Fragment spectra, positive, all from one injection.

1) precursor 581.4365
m/z 210.1436 (2); m/z 293.2054 (6) "C16H30NaO3+"; m/z 311.1600 (2); m/z 311.2164 (18); m/z 312.2216 (6); m/z 313.2150 (2); m/z 329.2149 (3); m/z 337.0881 (2); m/z 365.1377 (2); m/z 581.4368 (100) "C32H62NaO7+ precursor"
-> Ion formula probably C32H62NaO7+. (p = 0.55). RT = 7.0 min

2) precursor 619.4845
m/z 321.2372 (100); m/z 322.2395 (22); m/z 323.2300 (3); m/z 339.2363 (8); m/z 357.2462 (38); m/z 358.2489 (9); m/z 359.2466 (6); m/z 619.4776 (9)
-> Ion formula probably C36H68NaO6+. Another ion of the same compound would help confirm this. (p = 0.71). RT = 7.0 min

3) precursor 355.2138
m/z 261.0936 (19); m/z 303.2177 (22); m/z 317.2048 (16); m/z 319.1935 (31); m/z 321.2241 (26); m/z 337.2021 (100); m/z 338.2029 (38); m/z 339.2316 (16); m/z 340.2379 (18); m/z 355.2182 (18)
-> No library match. No formula scored well. Losses from the precursor: H2O to 337.2021, H2S to 321.2241. RT = 7.1 min

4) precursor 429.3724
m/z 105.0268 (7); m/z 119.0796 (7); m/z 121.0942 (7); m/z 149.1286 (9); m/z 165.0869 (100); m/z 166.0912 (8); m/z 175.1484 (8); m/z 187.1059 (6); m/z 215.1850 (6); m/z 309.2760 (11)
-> Ion formula probably C29H49O2+. Much of the strong signal is not assigned to this ion. RT = 7.6 min

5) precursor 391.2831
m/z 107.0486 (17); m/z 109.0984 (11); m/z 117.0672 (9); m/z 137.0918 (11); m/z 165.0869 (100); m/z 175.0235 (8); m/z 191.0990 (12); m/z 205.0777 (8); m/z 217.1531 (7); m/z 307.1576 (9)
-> Ion formula probably C24H39O4+. Much of the strong signal is not assigned to this ion. RT = 7.6 min

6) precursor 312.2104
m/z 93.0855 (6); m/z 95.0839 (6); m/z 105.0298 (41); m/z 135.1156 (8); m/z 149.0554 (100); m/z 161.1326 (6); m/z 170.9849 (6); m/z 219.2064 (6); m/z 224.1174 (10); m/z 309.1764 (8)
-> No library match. No formula scored well. Low-mass fragments fit 135.1156 C10H15+, 95.0839 C7H11+. RT = 7.7 min

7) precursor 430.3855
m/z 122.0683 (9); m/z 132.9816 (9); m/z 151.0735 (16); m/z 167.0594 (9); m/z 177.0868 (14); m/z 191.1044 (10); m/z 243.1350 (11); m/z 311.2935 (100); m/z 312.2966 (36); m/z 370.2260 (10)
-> Ion formula probably C25H52NO4+. A better scan would help confirm this. RT = 7.9 min

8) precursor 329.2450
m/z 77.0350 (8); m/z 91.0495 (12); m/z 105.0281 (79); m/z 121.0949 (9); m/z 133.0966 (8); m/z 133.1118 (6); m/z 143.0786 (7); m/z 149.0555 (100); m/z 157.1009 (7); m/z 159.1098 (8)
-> Ion formula probably C22H33O2+. This spectrum alone may not be enough to confirm it. Much of the strong signal is not assigned to this ion. RT = 8.3 min

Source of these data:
Organism: Mus musculus
Instrument: maXis
Run details: material: feces; strain: C57BL/6NHsd
Project: Letrozole Treated Mice Fecal Metabolome
